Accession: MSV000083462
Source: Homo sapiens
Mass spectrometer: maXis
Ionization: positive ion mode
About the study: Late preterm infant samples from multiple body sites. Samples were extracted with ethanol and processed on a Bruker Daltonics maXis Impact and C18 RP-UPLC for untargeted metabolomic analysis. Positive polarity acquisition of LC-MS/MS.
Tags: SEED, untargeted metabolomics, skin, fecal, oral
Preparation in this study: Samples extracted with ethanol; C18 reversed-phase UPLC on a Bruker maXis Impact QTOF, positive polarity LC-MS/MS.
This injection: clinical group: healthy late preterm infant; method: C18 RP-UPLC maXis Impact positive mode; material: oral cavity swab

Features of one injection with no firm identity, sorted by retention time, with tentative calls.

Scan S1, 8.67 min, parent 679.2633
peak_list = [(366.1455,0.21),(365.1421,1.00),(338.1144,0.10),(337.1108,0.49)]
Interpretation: Tentative formulas, best first: C33H43O15+ (91% of fragment height).

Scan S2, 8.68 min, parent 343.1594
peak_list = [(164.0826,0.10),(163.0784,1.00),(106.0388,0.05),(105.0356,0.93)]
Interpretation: Tentative formulas, best first: C18H23N4OS+ (93% of fragment height).

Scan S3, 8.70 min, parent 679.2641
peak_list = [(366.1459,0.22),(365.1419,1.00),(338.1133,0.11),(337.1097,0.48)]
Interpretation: Tentative formulas, best first: C33H43O15+ (94% of fragment height).

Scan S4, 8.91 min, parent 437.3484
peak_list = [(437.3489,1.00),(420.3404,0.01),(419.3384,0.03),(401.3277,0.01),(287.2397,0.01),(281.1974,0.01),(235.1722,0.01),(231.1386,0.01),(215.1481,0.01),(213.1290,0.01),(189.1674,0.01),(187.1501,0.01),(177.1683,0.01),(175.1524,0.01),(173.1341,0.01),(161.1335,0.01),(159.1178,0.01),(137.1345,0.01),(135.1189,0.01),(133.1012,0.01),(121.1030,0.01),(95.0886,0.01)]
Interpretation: Precursor loses H2O to 419.3384, 2 H2O to 401.3277. Small ions: 137.1345 C10H17+, 135.1189 C10H15+, 121.1030 C9H13+. Tentative formulas, best first: C24H45N4O3+ (77% of fragment height).

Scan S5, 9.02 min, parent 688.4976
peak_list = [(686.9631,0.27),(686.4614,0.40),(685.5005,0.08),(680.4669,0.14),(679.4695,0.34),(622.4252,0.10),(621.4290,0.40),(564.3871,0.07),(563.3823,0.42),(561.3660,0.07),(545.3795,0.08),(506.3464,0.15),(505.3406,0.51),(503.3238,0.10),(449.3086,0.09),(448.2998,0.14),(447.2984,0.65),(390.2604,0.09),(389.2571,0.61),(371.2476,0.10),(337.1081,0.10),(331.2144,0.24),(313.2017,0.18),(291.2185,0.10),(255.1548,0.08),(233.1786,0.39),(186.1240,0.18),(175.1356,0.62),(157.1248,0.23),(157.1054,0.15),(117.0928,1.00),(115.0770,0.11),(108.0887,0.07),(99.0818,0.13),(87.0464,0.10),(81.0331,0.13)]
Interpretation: Ion formula probably C37H70NO10+. This ion alone may not settle the call.

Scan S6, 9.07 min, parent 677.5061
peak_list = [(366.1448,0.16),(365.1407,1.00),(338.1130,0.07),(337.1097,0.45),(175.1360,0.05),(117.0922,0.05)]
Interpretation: Ion formula probably C37H70N2NaO7+. This scan alone may not settle the call.

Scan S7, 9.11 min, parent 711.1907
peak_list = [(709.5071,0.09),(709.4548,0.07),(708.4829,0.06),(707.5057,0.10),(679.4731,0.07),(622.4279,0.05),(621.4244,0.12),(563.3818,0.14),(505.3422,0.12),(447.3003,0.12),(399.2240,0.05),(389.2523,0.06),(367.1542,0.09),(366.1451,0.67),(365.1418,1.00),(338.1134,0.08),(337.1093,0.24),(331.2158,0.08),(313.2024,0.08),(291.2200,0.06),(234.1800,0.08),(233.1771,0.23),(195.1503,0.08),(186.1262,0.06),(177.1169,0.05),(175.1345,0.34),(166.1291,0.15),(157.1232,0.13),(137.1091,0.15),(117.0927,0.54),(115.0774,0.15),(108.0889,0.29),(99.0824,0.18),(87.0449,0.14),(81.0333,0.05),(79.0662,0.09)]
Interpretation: Small ions: 137.1091 C8H13N2+, 115.0774 C6H11O2+, 99.0824 C6H11O+, 87.0449 C4H7O2+.

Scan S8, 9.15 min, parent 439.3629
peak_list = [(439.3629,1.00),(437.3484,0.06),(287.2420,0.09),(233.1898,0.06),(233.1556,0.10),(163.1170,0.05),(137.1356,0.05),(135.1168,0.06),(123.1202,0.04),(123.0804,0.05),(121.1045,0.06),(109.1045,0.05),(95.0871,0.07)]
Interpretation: Composition C30H47O2+; not identified further. This scan alone may not settle the call.

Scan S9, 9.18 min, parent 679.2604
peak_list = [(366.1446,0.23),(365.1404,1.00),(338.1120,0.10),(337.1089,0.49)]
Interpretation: Tentative formulas, best first: C33H43O15+ (93% of fragment height). If right, neutral C33H42O15, [M+H]+. Assuming C33H43O15+: fragment formulas: 365.1404 C22H21O5+, 337.1089 C20H17O5+.

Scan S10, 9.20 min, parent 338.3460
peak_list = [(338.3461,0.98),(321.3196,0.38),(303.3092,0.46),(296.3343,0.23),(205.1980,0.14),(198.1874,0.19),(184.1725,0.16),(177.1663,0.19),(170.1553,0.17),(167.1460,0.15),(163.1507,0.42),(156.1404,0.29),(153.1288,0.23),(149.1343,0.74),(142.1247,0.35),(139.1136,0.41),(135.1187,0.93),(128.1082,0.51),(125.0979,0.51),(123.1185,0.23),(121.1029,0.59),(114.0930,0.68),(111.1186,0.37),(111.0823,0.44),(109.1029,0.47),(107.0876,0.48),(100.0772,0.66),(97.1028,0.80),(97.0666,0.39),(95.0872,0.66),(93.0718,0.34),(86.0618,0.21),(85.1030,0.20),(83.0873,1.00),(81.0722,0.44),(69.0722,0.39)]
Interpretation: Precursor loses NH3 to 321.3196, H2O + NH3 to 303.3092, C2H2O to 296.3343. Fragment formulas: 135.1187 C10H15+, 97.1028 C7H13+, 83.0873 C6H11+. Tentatively the lipid FA 22:1 amide (C22H43NO, [M+H]+).

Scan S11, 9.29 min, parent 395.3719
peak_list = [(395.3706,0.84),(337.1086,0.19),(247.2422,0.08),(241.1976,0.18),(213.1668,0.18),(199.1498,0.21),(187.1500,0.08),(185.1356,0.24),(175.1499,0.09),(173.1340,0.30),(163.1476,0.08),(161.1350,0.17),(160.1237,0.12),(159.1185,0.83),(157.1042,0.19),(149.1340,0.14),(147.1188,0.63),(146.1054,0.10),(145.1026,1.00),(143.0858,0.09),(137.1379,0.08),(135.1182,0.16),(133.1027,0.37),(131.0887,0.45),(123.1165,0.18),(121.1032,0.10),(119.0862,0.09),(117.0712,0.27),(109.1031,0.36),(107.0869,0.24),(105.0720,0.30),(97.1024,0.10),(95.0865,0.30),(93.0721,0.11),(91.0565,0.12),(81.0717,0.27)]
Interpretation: Ion formula probably C29H47+. This scan alone may not settle the call.
Structure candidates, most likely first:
- Ikshusterol, CCC(CCC(C)C1CCC2C3C(O)C=C4CC(O)CCC4(C)C3CCC12C)C(C)C as [M+H-2H2O]+ 0.13
- Stigmast-4-ene-3,6-diol, CCC(CCC(C)C1CCC2C3CC(O)C4=CC(O)CCC4(C)C3CCC12C)C(C)C as [M+H-2H2O]+ 0.03
- CCC(CCC(C)C1CCC2C3C=CC4=CC=CCC4(C)C3CCC12C)C(C)C as [M+H]+ 0.03
- something else 0.81

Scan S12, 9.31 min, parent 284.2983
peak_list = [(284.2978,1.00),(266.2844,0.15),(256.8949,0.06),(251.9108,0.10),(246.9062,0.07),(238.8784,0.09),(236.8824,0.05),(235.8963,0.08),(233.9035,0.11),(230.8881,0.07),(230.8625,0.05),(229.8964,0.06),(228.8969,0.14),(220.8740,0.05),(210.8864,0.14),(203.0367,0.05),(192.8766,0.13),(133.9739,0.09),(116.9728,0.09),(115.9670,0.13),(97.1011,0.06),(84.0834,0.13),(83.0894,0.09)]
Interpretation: Ion C18H38NO+, likely [M+H]+ of C18H37NO; structure open.

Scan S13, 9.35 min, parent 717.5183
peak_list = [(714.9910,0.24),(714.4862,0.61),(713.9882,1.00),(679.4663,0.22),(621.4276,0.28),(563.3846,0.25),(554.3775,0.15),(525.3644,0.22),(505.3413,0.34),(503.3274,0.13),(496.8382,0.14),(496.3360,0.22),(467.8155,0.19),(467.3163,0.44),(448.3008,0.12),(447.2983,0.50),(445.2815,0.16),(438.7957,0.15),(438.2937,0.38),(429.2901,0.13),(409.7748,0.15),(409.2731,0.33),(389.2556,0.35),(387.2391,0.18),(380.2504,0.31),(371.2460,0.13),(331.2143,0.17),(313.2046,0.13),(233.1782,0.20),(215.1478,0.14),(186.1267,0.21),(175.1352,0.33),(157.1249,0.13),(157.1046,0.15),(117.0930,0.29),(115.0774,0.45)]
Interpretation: Small ions: 117.0930 C6H13O2+, 115.0774 C6H11O2+.

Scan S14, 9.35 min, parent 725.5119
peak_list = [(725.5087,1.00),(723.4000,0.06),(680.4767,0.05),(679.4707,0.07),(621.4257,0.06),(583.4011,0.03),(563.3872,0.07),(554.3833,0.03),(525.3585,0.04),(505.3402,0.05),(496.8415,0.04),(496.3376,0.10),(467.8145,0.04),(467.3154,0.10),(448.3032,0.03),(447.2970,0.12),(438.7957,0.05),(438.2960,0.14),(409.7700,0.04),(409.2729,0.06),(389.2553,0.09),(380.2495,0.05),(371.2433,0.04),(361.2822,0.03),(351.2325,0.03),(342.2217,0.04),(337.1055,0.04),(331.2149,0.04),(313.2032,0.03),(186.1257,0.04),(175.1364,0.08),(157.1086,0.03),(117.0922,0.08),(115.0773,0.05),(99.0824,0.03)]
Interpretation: Precursor loses C2H6O to 679.4707. Small ions: 115.0773 C6H11O2+, 99.0824 C6H11O+.

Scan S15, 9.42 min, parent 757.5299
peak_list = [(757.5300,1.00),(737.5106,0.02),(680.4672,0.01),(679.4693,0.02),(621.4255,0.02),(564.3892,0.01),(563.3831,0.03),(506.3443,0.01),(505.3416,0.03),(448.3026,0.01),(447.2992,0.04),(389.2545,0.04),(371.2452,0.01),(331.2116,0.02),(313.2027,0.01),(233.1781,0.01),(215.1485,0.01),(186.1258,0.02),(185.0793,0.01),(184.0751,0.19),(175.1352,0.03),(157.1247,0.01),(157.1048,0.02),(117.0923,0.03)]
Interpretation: Ion formula probably C42H75N2NaO6P+. This ion alone may not settle the call.

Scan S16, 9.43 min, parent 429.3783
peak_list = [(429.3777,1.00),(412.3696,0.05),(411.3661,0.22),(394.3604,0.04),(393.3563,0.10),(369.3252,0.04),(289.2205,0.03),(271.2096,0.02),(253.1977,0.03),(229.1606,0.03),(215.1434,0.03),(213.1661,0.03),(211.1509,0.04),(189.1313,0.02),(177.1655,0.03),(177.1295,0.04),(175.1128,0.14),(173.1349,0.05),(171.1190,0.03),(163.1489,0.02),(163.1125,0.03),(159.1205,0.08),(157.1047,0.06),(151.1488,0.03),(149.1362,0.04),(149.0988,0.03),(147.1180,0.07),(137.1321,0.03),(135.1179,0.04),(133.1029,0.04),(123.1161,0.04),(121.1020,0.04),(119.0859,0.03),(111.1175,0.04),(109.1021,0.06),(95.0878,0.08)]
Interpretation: Precursor loses H2O to 411.3661, 2 H2O to 393.3563. Main product ions: 411.3661 C29H47O+, 393.3563 C29H45+, 175.1128 C12H15O+. Tentatively CCC(CCC(C)C1CCC2C3C(=O)C=C4CC(O)CCC4(C)C3CCC12C)C(C)C or a related isomer (C29H48O2, [M+H]+).
Structure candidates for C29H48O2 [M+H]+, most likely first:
- CCC(CCC(C)C1CCC2C3C(=O)C=C4CC(O)CCC4(C)C3CCC12C)C(C)C 0.24
- 6alpha-hydroxystigmast-4-en-3-one, CCC(CCC(C)C1CCC2C3CC(O)C4=CC(=O)CCC4(C)C3CCC12C)C(C)C 0.10
- CCC(CCC(C)C1CCC2C3C(C=O)=C4CC(O)CCC4(C)C3CCC12C)C(C)C 0.05
- something else 0.61
